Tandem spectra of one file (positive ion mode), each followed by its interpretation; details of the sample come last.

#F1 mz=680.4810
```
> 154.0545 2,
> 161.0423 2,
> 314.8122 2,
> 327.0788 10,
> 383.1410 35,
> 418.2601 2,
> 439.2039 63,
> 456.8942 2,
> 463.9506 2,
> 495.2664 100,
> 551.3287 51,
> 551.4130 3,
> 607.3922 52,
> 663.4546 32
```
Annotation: [M+NH4]+ of C42H63O4P, probably Tris(2,4-di-tert-butylphenyl)phosphate, CC(C)(C)c1ccc(OP(=O)(Oc2ccc(C(C)(C)C)cc2C(C)(C)C)Oc2ccc(C(C)(C)C)cc2C(C)(C)C)c(C(C)(C)C)c1. Likely class: Organic phosphoric acids and derivatives. Estimated probability 0.84. Retention 7.2 min.
Candidates for C42H63O4P [M+NH4]+, with the chance of each: Tris(2,4-di-tert-butylphenyl)phosphate, CC(C)(C)c1ccc(OP(=O)(Oc2ccc(C(C)(C)C)cc2C(C)(C)C)Oc2ccc(C(C)(C)C)cc2C(C)(C)C)c(C(C)(C)C)c1, p=84% | not listed, p=16%
Fragment ions: m/z 327.0788 C18H16O4P+ | m/z 383.1410 C22H24O4P+ | m/z 439.2039 C26H32O4P+ | m/z 495.2664 C30H40O4P+ | m/z 551.3287 C34H48O4P+ | m/z 607.3922 C38H56O4P+ loss of C4H11N | m/z 663.4546 C42H64O4P+ loss of NH3

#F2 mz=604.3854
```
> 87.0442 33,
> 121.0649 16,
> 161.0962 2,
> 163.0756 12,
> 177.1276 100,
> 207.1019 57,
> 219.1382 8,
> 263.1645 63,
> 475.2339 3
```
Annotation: [M+NH4]+ of C34H50O8, probably Cc1cc(CCC(=O)OCCOCCOCCOC(=O)CCc2cc(C)c(O)c(C(C)(C)C)c2)cc(C(C)(C)C)c1O. Likely class: Benzene and substituted derivatives. Estimated probability 0.85. Retention 6.1 min.
Candidates for C34H50O8 [M+NH4]+, with the chance of each: Cc1cc(CCC(=O)OCCOCCOCCOC(=O)CCc2cc(C)c(O)c(C(C)(C)C)c2)cc(C(C)(C)C)c1O, p=85% | not listed, p=15%
Fragment ions: m/z 87.0442 C4H7O2+ | m/z 121.0649 C8H9O+ | m/z 163.0756 C10H11O2+ | m/z 177.1276 C12H17O+ from *Cc1cc(C)c(O)c(C(C)(C)C)c1 | m/z 207.1019 C12H15O3+ | m/z 219.1382 C14H19O2+ from *C(=O)CCc1cc(C)c(O)c(C(C)(C)C)c1 | m/z 263.1645 C16H23O3+ from *CCOC(=O)CCc1cc(C)c(O)c(C(C)(C)C)c1

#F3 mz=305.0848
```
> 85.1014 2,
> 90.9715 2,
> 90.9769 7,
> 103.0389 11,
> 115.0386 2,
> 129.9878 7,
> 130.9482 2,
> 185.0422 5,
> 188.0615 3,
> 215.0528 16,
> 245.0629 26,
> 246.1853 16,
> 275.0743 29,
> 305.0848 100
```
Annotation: Tentative composition C10H18NaO9+. Estimated probability 0.62. Retention 6.0 min.
Fragment ions: m/z 85.1014 C6H13+ | m/z 103.0389 C4H7O3+ | m/z 115.0386 C5H7O3+ | m/z 185.0422 C6H10NaO5+ | m/z 215.0528 C7H12NaO6+ loss of C3H6O3 | m/z 245.0629 C8H14NaO7+ loss of C2H4O2 | m/z 275.0743 C9H16NaO8+ loss of CH2O | m/z 305.0848 C10H18NaO9+ precursor

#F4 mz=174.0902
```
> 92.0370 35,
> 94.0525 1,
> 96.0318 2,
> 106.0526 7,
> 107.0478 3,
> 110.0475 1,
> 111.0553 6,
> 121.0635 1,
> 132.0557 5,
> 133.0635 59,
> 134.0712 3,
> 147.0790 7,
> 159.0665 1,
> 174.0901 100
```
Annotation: Losses from the precursor: HCN to 147.0790. Low-mass fragments fit 132.0557 C7H6N3+. Retention 7.7 min.

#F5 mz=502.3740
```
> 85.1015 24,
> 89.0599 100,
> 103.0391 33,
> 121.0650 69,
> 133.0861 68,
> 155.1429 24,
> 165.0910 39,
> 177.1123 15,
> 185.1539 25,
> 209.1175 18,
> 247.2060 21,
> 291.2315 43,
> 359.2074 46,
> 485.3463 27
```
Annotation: [M+NH4]+ of C27H48O7; a weak lead is CCCCCCCCCc1ccc(OCCOCCOCCOCCOCCOCCO)cc1 or something close to it. Likely class: Benzene and substituted derivatives. Estimated probability 0.51. Retention 6.1 min.
Candidates for C27H48O7 [M+NH4]+, with the chance of each: CCCCCCC(C)(C)c1ccc(OCCOCCOCCOCCOCCOCCO)cc1, p=21% | CCCCCCCCCc1ccc(OCCOCCOCCOCCOCCOCCO)cc1, p=14% | not listed, p=65%
Fragment ions: m/z 85.1015 C6H13+ | m/z 103.0391 C4H7O3+ | m/z 121.0650 C8H9O+ | m/z 155.1429 C10H19O+ | m/z 165.0910 C10H13O2+ | m/z 185.1539 C11H21O2+ | m/z 209.1175 C12H17O3+ | m/z 247.2060 C17H27O+ | m/z 359.2074 C18H31O7+ | m/z 485.3463 C27H49O7+ loss of NH3

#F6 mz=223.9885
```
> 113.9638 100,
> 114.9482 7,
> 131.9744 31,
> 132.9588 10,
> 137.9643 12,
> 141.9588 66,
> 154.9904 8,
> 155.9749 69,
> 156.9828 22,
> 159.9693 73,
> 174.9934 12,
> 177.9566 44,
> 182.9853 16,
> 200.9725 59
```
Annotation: Likely inorganic or metal-containing ion. Estimated probability 0.80. Retention 8.1 min.

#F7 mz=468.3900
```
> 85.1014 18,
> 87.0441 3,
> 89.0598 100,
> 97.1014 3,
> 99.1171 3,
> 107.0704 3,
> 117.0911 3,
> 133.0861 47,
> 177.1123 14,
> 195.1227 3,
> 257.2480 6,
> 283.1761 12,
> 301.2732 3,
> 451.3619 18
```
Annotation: Likely formula C24H50O7 ([M+NH4]+, ion C24H54NO7+). Estimated probability 0.82. Retention 6.3 min.
Candidates for C24H50O7 [M+NH4]+, with the chance of each: Hexaethylene glycol monododecyl ether, CCCCCCCCCCCCOCCOCCOCCOCCOCCOCCO, p=38% | CCCCCCCCCCC(C)OCCOCCOCCOCCOCCOCCO (in silico), p=5% | not listed, p=57%
Fragment ions: m/z 85.1014 C6H13+ | m/z 257.2480 C16H33O2+ | m/z 283.1761 C12H27O7+ | m/z 451.3619 C24H51O7+ loss of NH3

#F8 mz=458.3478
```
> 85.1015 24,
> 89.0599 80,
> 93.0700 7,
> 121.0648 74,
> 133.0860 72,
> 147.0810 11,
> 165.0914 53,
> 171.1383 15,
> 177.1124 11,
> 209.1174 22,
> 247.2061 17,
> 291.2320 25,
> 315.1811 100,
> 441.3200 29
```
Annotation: [M+NH4]+ of C25H44O6; a weak lead is CCCCCCCCCc1ccc(OCCOCCOCCOCCOCCO)cc1 or something close to it. Likely class: Benzene and substituted derivatives. Estimated probability 0.51. Retention 6.1 min.
Candidates for C25H44O6 [M+NH4]+, with the chance of each: CCCCCCC(C)(C)c1ccc(OCCOCCOCCOCCOCCO)cc1, p=28% | CCCCCCCCCc1ccc(OCCOCCOCCOCCOCCO)cc1, p=14% | not listed, p=58%
Fragment ions: m/z 85.1015 C6H13+ | m/z 93.0700 C7H9+ | m/z 121.0648 C8H9O+ | m/z 147.0810 C10H11O+ | m/z 165.0914 C10H13O2+ | m/z 171.1383 C10H19O2+ | m/z 209.1174 C12H17O3+ | m/z 247.2061 C17H27O+ | m/z 315.1811 C16H27O6+ | m/z 441.3200 C25H45O6+ loss of NH3

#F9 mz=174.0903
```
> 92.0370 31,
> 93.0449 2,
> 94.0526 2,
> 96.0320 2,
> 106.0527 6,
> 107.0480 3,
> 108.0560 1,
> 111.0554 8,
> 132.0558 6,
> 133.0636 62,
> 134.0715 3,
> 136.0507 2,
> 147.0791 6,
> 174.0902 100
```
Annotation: Losses from the precursor: HCN to 147.0791. Low-mass fragments fit 134.0715 C7H8N3+, 132.0558 C7H6N3+. Retention 6.4 min.

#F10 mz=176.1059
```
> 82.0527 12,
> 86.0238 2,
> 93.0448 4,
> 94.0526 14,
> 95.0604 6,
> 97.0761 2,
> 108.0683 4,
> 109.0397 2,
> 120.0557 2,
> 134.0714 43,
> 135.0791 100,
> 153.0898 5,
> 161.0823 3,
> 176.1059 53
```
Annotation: Low-mass fragments fit 134.0714 C7H8N3+. Retention 7.8 min.

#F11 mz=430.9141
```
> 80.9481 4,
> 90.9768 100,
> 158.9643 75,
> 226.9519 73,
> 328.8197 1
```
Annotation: Probably not a sample metabolite as such: salt cluster ion, C6H6O12Na7+. Estimated probability 0.84. Retention 8.1 min.

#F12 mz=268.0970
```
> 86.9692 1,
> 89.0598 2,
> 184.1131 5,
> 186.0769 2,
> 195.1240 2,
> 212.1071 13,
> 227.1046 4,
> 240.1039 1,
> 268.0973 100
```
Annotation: The ion is C16H14NO3+. Likely class: Coumarins and derivatives. Estimated probability 0.99. Retention 6.4 min.
Candidates for C16H15NO4 [M+H-H2O]+, with the chance of each: Coumarin 343, O=C(O)c1cc2cc3c4c(c2oc1=O)CCCN4CCC3, p=30% | not listed, p=70%
Fragment ions: m/z 184.1131 C13H14N+ loss of C3O3 | m/z 212.1071 C14H14NO+ loss of C2O2 | m/z 268.0973 C16H14NO3+ precursor

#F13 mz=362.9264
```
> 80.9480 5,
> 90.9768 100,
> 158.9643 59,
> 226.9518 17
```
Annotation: Probably not a sample metabolite as such: salt cluster ion, C5H5O10Na6+. Estimated probability 0.94. Retention 8.1 min.

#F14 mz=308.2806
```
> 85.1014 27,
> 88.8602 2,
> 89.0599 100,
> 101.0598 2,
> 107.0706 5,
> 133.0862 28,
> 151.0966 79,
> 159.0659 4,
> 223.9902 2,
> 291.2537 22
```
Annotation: [M+NH4]+ of C16H34O4; a weak lead is 2-[2-(2-decoxyethoxy)ethoxy]ethanol, CCCCCCCCCCOCCOCCOCCO or something close to it. Likely class: Organooxygen compounds. Estimated probability 0.56. Retention 6.0 min.
Candidates for C16H34O4 [M+NH4]+, with the chance of each: 2-[2-(2-decoxyethoxy)ethoxy]ethanol, CCCCCCCCCCOCCOCCOCCO, p=56% | 2-[2-[2-(8-methylnonoxy)ethoxy]ethoxy]ethanol, CC(C)CCCCCCCOCCOCCOCCO, p=11% | not listed, p=33%
Fragment ions: m/z 85.1014 C6H13+ | m/z 107.0706 C4H11O3+ | m/z 151.0966 C6H15O4+ | m/z 291.2537 C16H35O4+ loss of NH3

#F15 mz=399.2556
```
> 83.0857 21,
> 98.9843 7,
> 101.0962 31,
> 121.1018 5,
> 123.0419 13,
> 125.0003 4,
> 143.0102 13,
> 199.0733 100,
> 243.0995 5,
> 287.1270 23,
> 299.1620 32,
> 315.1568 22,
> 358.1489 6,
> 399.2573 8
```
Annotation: Low-mass fragments fit 121.1018 C9H13+, 101.0962 C6H13O+, 83.0857 C6H11+. Retention 6.2 min.

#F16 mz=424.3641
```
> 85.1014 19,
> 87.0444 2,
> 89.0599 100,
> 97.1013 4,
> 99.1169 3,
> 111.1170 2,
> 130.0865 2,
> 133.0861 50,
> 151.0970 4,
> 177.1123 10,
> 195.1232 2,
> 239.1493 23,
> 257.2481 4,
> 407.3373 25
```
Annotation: Likely Laureth-5, CCCCCCCCCCCCOCCOCCOCCOCCOCCO or a close isomer (C22H46O6, [M+NH4]+). Likely class: Organooxygen compounds. Estimated probability 0.82. Retention 6.3 min.
Candidates for C22H46O6 [M+NH4]+, with the chance of each: Laureth-5, CCCCCCCCCCCCOCCOCCOCCOCCOCCO, p=82% | not listed, p=18%
Fragment ions: m/z 85.1014 C6H13+ | m/z 97.1013 C7H13+ | m/z 239.1493 C10H23O6+ | m/z 407.3373 C22H47O6+ loss of NH3

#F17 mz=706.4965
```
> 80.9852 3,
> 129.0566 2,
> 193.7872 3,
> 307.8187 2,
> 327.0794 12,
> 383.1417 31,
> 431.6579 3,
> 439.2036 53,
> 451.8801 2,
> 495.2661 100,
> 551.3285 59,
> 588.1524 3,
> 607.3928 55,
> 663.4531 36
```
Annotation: Candidate ion formulas, none certain: C44H69NO4P+ (score 0.19, explains 79%). Retention 7.4 min.

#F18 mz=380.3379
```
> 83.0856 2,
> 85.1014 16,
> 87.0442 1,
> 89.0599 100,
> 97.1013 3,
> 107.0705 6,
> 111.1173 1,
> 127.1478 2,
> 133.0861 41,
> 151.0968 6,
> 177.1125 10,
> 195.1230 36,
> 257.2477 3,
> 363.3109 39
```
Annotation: Likely 3,6,9,12-Tetraoxatetracosan-1-ol, CCCCCCCCCCCCOCCOCCOCCOCCO or a close isomer (C20H42O5, [M+NH4]+). Likely class: Organooxygen compounds. Estimated probability 0.83. Retention 6.3 min.
Candidates for C20H42O5 [M+NH4]+, with the chance of each: 3,6,9,12-Tetraoxatetracosan-1-ol, CCCCCCCCCCCCOCCOCCOCCOCCO, p=83% | 2-[2-[2-[2-(3-methylundecoxy)ethoxy]ethoxy]ethoxy]ethanol, CCCCCCCCC(C)CCOCCOCCOCCOCCO, p=6% | not listed, p=11%
Fragment ions: m/z 85.1014 C6H13+ | m/z 107.0705 C4H11O3+ | m/z 151.0968 C6H15O4+ | m/z 195.1230 C8H19O5+ | m/z 363.3109 C20H43O5+ loss of NH3

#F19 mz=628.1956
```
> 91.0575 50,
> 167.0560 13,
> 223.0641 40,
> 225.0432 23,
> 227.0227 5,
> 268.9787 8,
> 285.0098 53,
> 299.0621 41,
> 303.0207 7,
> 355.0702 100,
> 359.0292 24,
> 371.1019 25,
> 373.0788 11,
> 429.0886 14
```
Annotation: Likely siloxane background ion. Estimated probability 0.95. Retention 6.7 min.

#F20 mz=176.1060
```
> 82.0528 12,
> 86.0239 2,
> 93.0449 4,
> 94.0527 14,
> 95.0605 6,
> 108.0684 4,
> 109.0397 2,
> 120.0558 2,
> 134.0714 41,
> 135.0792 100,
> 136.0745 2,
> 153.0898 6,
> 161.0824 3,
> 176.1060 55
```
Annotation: Low-mass fragments fit 134.0714 C7H8N3+. Retention 6.8 min.

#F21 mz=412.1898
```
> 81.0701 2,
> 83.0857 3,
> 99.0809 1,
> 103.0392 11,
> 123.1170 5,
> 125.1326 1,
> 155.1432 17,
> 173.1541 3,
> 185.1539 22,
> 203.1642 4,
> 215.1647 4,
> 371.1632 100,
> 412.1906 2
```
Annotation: Low-mass fragments fit 155.1432 C10H19O+, 123.1170 C9H15+, 103.0392 C4H7O3+. Candidate ion formulas, none certain: C19H30N3O5S+ (score 0.14, explains 100%); C27H26NO3+ (score 0.09, explains 100%). Retention 6.1 min.

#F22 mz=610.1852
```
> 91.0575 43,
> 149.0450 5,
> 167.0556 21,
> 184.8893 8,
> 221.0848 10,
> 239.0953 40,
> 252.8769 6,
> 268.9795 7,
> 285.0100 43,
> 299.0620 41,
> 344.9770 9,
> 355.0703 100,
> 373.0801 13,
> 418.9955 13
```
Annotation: Likely siloxane background ion. Estimated probability 0.95. Retention 8.1 min.

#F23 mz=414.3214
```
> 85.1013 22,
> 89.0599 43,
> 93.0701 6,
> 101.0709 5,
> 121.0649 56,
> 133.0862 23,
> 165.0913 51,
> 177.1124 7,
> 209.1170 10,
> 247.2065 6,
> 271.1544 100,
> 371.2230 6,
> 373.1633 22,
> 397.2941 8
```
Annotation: Likely formula C23H40O5 ([M+NH4]+, ion C23H44NO5+). Estimated probability 0.98. Retention 6.1 min.
Candidates for C23H40O5 [M+NH4]+, with the chance of each: CCCCCCC(C)(C)c1ccc(OCCOCCOCCOCCO)cc1, p=30% | not listed, p=70%
Fragment ions: m/z 85.1013 C6H13+ | m/z 93.0701 C7H9+ | m/z 121.0649 C8H9O+ | m/z 165.0913 C10H13O2+ | m/z 209.1170 C12H17O3+ | m/z 271.1544 C14H23O5+ | m/z 397.2941 C23H41O5+ loss of NH3

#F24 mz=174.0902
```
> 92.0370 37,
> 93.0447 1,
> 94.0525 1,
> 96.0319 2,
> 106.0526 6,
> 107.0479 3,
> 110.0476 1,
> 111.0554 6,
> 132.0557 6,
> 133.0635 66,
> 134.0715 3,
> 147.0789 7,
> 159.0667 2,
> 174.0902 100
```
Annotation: Losses from the precursor: HCN to 147.0789. Low-mass fragments fit 132.0557 C7H6N3+. Retention 7.3 min.

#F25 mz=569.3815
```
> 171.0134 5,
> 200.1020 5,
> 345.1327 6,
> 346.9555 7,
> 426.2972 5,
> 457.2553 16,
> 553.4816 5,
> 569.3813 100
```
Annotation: [M+Na]+ of C33H54O6; a weak lead is Tris(2-ethylhexyl)trimellitate, CCCCC(CC)COC(=O)c1ccc(C(=O)OCC(CC)CCCC)c(C(=O)OCC(CC)CCCC)c1 or something close to it. Likely class: Benzene and substituted derivatives. Estimated probability 0.66. Retention 6.8 min.
Candidates for C33H54O6 [M+Na]+, with the chance of each: Tris(2-ethylhexyl)trimellitate, CCCCC(CC)COC(=O)c1ccc(C(=O)OCC(CC)CCCC)c(C(=O)OCC(CC)CCCC)c1, p=66% | not listed, p=34%
Fragment ions: m/z 457.2553 C25H38NaO6+ | m/z 569.3813 C33H54NaO6+ precursor

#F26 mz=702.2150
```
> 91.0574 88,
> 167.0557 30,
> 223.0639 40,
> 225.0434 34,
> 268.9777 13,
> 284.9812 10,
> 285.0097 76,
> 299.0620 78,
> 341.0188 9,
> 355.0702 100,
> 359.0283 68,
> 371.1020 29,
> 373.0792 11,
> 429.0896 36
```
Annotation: Likely siloxane background ion. Estimated probability 0.95. Retention 7.2 min.

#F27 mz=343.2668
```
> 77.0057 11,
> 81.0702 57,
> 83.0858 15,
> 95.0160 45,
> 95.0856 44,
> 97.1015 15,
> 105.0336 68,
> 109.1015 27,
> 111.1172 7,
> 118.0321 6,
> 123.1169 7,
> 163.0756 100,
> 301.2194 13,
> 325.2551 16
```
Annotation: Likely formula C20H38O2S ([M+H]+, ion C20H39O2S+). A better scan would help confirm this. Estimated probability 0.74. Retention 6.0 min.
Fragment ions: m/z 77.0057 C2H5OS+ | m/z 81.0702 C6H9+ | m/z 83.0858 C6H11+ | m/z 95.0160 C2H7O2S+ | m/z 95.0856 C7H11+ | m/z 97.1015 C7H13+ | m/z 109.1015 C8H13+ | m/z 111.1172 C8H15+ | m/z 123.1169 C9H15+ | m/z 301.2194 C17H33O2S+ loss of C3H6 | m/z 325.2551 C20H37OS+ loss of H2O

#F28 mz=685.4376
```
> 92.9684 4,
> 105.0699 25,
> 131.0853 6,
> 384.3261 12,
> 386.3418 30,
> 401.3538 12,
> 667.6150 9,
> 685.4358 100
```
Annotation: The ion is C42H63NaO4P+. Another ion of the same compound would help confirm this. Retention 7.3 min.

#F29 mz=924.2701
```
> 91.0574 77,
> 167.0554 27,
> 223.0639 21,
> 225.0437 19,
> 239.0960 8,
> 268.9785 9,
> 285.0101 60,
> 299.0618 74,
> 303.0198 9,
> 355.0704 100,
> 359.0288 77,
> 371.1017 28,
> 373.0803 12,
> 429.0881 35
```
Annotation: Likely siloxane background ion. Estimated probability 0.95. Retention 7.2 min.

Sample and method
Instrument: Q Exactive
Run type: pooled QC
Project: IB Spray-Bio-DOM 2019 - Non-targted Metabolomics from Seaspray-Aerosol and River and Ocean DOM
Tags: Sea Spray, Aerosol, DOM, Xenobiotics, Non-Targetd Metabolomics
